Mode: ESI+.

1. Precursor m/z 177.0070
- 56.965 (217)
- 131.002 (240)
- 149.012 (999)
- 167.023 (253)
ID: Probably not a sample metabolite as such: calcium adduct ion, CaC4H9O5+. Elutes at 1.9 min.

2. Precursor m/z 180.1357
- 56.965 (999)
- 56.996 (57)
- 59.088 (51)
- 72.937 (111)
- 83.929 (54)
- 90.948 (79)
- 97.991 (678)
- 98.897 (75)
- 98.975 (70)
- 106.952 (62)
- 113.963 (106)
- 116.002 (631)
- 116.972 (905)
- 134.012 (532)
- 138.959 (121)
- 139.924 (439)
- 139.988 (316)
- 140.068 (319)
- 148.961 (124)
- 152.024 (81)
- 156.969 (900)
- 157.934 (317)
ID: Composition C9H19NNaO+; not identified further. This ion alone may not settle the call. Much of the strong signal is not assigned to this ion. Elutes at 4.6 min.

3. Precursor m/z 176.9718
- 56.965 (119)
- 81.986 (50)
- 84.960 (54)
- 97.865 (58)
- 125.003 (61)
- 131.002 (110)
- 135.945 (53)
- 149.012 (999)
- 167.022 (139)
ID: Probably not a sample metabolite as such: iron adduct ion, FeC4H6N2ONa+. A better scan would help confirm this. Elutes at 0.2 min.

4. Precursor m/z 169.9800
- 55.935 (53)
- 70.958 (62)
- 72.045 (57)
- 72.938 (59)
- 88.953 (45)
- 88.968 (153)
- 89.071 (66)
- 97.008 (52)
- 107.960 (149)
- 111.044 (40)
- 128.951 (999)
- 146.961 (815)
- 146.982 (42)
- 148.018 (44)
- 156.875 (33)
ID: Reads as inorganic or metal-containing ion. Elutes at 2.2 min.

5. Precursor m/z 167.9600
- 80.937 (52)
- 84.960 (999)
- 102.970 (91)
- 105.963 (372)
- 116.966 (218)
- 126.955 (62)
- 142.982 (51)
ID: Reads as inorganic or metal-containing ion. Elutes at 1.4 min.

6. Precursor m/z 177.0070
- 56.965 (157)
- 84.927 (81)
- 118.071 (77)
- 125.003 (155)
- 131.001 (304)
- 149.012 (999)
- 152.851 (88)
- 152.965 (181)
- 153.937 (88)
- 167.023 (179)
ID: Probably not a sample metabolite as such: calcium adduct ion, CaC4H9O5+. Elutes at 2.8 min.

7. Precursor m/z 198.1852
- 74.097 (249) C4H12N+ (loss of C8H12O)
- 74.931 (56)
- 80.948 (78)
- 91.054 (152) C7H7+ (loss of C5H17NO)
- 100.075 (88) C5H10NO+ (loss of C7H14)
- 115.964 (55)
- 133.974 (43)
- 148.909 (37)
- 158.154 (95) C9H20NO+ (loss of C3H4)
- 192.913 (42)
- 198.185 (999) C12H24NO+ precursor
ID: Tentative composition C12H24NO+. The call may need more than this one scan. Elutes at 4.6 min.

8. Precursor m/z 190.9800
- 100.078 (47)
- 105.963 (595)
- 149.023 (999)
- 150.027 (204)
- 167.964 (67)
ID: Reads as inorganic or metal-containing ion. A better scan would help confirm this. Elutes at 5.0 min.

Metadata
Mass spectrometer: Q Exactive
This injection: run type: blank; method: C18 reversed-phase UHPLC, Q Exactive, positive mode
Title: SEED - Rat Cecum
